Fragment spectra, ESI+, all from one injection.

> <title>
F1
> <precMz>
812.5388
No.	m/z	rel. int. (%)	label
1	109.100	6	C8H13+
2	137.135	4
3	168.099	4
4	184.073	100	C5H15NO4P+
5	185.075	7
6	204.085	4	C8H14NO5+
7	207.170	6
8	207.998	28	C5H7NO6P+
9	337.276	4
10	339.295	4
11	341.304	11	C21H41O3+
12	342.301	4	C20H40NO3+
13	352.284	5	C21H38NO3+
14	363.288	6	C23H39O3+
15	376.281	4
16	551.499	11	C35H67O4+
17	552.513	4	C38H66NO+
18	605.547	4	C39H73O4+
19	627.533	8	C41H71O4+
20	628.530	4
21	629.550	37	C41H73O4+
22	629.682	4
23	630.551	5
24	630.603	4
25	631.564	9	C41H75O4+
26	673.601	9
27	725.513	4
28	812.531	7
Assignment: Likely the lipid PS 38:4 (C44H78NO10P, [M+H]+). Elutes at 15.5 min.

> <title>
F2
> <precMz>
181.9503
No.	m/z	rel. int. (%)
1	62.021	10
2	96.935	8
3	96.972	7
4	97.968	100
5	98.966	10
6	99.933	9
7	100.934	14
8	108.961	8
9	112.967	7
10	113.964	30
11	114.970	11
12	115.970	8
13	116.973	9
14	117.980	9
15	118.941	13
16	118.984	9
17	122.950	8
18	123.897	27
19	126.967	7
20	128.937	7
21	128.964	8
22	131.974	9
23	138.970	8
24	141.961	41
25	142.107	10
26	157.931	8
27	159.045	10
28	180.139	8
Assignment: Likely inorganic or metal-containing ion. A better scan would help confirm this. Elutes at 13.2 min.

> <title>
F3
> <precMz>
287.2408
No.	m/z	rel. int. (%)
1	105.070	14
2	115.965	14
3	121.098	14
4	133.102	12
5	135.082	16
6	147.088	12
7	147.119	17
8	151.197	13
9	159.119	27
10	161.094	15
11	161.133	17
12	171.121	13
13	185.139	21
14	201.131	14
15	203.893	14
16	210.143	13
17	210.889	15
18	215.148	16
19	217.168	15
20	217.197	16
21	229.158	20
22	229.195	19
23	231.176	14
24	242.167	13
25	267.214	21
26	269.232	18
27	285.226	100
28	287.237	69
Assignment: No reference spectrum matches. Tentative formulas, best first: C17H35OS+ 0.14. Losses from the precursor: H2O to 269.232. Elutes at 14.7 min.

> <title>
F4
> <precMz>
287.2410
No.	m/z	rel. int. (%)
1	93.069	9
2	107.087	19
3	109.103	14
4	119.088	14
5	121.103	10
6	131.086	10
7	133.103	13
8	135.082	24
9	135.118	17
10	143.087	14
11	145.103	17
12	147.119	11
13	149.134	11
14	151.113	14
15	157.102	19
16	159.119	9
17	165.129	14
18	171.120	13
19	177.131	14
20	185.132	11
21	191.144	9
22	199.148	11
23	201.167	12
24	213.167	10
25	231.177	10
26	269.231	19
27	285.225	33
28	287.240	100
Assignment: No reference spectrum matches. Tentative formulas, best first: C17H35OS+ 0.09. Losses from the precursor: H2O to 269.231, C4H8 to 231.177. Elutes at 14.9 min.

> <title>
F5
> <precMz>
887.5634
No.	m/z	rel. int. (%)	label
1	109.100	18	C8H13+
2	119.086	12	C9H11+
3	135.080	11	C9H11O+
4	143.085	17	C11H11+
5	149.131	11	C11H17+
6	158.104	13
7	161.135	11
8	189.165	17
9	203.180	22	C15H23+
10	265.264	10
11	283.019	70	C8H12O9P+
12	317.067	15	C16H13O7+
13	337.209	10
14	341.306	62	C21H41O3+
15	342.309	27
16	368.140	11
17	371.189	11
18	433.650	14
19	526.988	12
20	603.543	12
21	605.542	33
22	622.028	12
23	627.533	100	C41H71O4+
24	628.534	62
25	629.546	26
26	630.553	23
27	631.569	17	C41H75O4+
28	887.567	15	C47H84O13P+ (precursor)
Assignment: C47H84O13P+; most likely C47H83O13P as [M+H]+. No structure assigned. Elutes at 14.2 min.

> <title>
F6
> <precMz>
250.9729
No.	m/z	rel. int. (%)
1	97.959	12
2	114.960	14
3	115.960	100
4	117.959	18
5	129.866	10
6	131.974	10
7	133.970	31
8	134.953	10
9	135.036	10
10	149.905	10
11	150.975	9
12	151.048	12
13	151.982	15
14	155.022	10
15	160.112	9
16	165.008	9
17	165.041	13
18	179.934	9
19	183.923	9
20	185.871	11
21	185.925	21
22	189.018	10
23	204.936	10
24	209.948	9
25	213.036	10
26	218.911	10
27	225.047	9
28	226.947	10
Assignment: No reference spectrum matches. Formula: undetermined. Elutes at 12.5 min.

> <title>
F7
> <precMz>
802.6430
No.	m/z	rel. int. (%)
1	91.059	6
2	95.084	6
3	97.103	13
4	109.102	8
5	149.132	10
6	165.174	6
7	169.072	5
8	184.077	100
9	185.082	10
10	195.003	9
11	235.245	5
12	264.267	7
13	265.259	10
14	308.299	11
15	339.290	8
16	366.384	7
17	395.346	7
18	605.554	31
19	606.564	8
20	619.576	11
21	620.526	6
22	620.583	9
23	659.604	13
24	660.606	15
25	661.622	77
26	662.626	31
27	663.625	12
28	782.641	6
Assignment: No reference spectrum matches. Formula: undetermined. Losses from the precursor: C2H8NO4P to 661.622. Elutes at 15.2 min.

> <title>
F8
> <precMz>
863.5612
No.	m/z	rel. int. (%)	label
1	95.084	10
2	109.101	11	C8H13+
3	131.090	6
4	177.164	7	C13H21+
5	184.072	23
6	224.070	6
7	263.238	11	C18H31O+
8	264.260	7
9	265.253	12	C18H33O+
10	265.281	6
11	267.265	11
12	283.016	19	C15H8O4P+
13	314.274	6
14	337.272	7	C21H37O3+
15	341.307	13
16	341.346	6
17	393.336	6	C25H45O3+
18	584.951	7
19	601.515	15	C39H69O4+
20	602.516	8
21	603.533	100	C39H71O4+
22	604.535	67
23	605.547	88	C39H73O4+
24	606.551	25
25	607.547	10	C42H71O2+
26	675.633	7
27	757.871	6
28	861.517	7
Assignment: C45H84O13P+; most likely C45H83O13P as [M+H]+. No structure assigned. Elutes at 11.5 min.

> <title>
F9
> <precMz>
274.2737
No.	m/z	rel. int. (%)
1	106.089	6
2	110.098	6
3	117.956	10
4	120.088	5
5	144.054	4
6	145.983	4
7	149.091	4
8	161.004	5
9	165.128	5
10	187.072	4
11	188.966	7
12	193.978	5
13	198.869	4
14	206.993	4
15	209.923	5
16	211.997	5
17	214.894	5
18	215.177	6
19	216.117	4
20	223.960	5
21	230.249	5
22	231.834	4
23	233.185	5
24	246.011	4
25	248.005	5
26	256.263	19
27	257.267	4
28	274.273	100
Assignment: The ion is C16H36NO2+. Elutes at 14.0 min.

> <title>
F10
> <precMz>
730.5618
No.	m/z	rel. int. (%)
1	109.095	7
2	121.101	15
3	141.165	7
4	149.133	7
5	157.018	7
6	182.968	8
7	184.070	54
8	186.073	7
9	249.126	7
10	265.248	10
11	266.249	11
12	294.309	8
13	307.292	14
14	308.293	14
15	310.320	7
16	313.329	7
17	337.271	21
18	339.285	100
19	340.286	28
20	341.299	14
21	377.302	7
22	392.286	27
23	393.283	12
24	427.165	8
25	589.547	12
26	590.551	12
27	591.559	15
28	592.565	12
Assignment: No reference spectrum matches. Formula: undetermined. Losses from the precursor: C2H8NO4P to 589.547. Small ions: 149.133 C11H17+, 121.101 C9H13+. Elutes at 10.8 min.

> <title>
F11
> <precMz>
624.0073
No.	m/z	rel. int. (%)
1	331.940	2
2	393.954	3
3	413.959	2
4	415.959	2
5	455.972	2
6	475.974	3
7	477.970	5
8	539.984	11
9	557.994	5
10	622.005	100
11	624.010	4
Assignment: Likely inorganic or metal-containing ion. Elutes at 15.0 min.

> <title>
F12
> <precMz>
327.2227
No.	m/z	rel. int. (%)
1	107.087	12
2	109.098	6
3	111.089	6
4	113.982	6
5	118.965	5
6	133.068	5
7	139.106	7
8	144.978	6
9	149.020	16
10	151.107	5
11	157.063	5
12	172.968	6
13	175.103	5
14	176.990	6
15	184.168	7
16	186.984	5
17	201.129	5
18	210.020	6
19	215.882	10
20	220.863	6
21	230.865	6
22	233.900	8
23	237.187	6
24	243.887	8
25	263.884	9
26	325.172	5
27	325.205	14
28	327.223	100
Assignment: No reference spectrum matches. Formula: undetermined. Small ions: 151.107 C5H15N2O3+. Elutes at 14.5 min.

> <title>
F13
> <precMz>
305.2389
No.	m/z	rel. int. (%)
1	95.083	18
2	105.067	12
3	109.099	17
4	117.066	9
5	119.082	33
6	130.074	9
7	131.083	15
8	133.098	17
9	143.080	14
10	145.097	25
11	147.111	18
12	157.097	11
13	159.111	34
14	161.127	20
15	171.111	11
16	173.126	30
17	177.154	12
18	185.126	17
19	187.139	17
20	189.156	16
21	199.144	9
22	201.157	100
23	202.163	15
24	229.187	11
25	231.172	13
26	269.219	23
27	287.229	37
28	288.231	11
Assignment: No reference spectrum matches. Formula: undetermined. Losses from the precursor: H2O to 287.229, 2 H2O to 269.219. Elutes at 14.6 min.

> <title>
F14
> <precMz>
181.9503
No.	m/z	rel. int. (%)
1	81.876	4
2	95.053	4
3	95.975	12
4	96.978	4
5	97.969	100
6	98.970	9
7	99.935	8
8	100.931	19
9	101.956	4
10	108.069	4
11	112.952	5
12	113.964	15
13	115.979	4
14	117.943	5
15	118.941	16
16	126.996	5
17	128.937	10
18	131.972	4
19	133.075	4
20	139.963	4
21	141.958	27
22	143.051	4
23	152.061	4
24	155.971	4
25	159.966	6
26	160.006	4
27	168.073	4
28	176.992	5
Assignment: Likely inorganic or metal-containing ion. Elutes at 12.6 min.

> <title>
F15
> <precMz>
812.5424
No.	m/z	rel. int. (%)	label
1	100.884	6
2	115.054	6	C9H7+
3	120.969	10	C2H2O4P+
4	123.115	5	C9H15+
5	137.132	6	C10H17+
6	151.145	7
7	163.147	10	C12H19+
8	184.073	100	C5H15NO4P+
9	185.073	9
10	207.996	46
11	246.245	5
12	268.273	5
13	350.377	5	C24H48N+
14	451.328	6
15	472.197	6
16	551.493	8
17	551.551	5	C40H71+
18	552.499	7	C34H66NO4+
19	580.402	6
20	590.343	5	C29H53NO9P+
21	605.557	8
22	606.558	5
23	627.532	8	C41H71O4+
24	628.525	6
25	629.548	27	C41H73O4+
26	630.550	20
27	631.554	10
28	632.613	5
Assignment: C44H79NO10P+; most likely C44H78NO10P as [M+H]+. No structure assigned. Likely class: Glycerophospholipids. Elutes at 11.7 min.

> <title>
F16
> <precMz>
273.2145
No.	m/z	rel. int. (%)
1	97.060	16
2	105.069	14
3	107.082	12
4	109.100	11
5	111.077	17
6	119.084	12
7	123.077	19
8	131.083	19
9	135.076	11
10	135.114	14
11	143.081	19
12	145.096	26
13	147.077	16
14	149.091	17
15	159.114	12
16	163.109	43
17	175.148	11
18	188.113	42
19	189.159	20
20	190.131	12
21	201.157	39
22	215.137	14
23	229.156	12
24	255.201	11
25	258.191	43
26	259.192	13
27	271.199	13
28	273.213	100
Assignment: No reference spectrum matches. Formula: undetermined. Small ions: 149.091 C5H13N2O3+, 145.096 C6H13N2O2+. Elutes at 10.8 min.

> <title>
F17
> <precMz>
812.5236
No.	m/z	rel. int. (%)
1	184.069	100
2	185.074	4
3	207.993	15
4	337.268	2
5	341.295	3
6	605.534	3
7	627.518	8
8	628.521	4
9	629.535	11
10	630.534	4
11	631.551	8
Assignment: Best ion formula, uncertain: C47H75NO8P+. Elutes at 14.8 min.

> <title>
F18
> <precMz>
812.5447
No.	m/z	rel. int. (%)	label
1	109.105	12
2	114.092	10	C6H12NO+
3	155.015	10
4	181.109	11
5	184.073	100	C5H15NO4P+
6	201.124	9
7	207.996	41
8	231.207	10
9	235.150	12
10	264.271	20
11	283.326	9
12	316.151	9
13	335.342	9
14	342.303	9
15	349.161	12
16	363.287	10	C23H39O3+
17	366.361	9
18	477.907	9
19	552.426	9	C32H58NO6+
20	605.538	9
21	627.529	19
22	627.613	10
23	629.551	43	C41H73O4+
24	630.551	11
25	631.561	9
26	655.830	10
27	669.630	10
28	677.482	11
Assignment: A weak lead: PS 38:4, C44H78NO10P, [M+H]+. A better scan would help confirm this. Elutes at 14.2 min.

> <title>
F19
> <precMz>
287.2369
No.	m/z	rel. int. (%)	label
1	107.086	23	C8H11+
2	109.101	12	C8H13+
3	119.085	19	C9H11+
4	121.102	13	C9H13+
5	123.119	19
6	133.101	14	C10H13+
7	135.080	44	C9H11O+
8	135.116	20	C10H15+
9	143.086	18	C11H11+
10	145.101	21	C11H13+
11	147.080	13	C10H11O+
12	147.117	12	C11H15+
13	157.100	17	C12H13+
14	159.116	20	C12H15+
15	163.110	14
16	163.145	13
17	165.127	23	C11H17O+
18	171.117	13	C13H15+
19	175.109	12
20	177.128	13	C12H17O+
21	183.119	17
22	187.147	15	C14H19+
23	199.149	13	C15H19+
24	203.145	13
25	227.179	15	C17H23+
26	269.226	19	C20H29+
27	285.221	55
28	287.236	100	C20H31O+ (precursor)
Assignment: The ion is C20H31O+. Elutes at 14.8 min.

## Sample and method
Instrument: maXis
Study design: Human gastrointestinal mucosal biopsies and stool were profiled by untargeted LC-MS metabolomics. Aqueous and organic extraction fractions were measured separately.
This injection: run type: blank; method: aqueous extract, maXis
Study: Human dataset
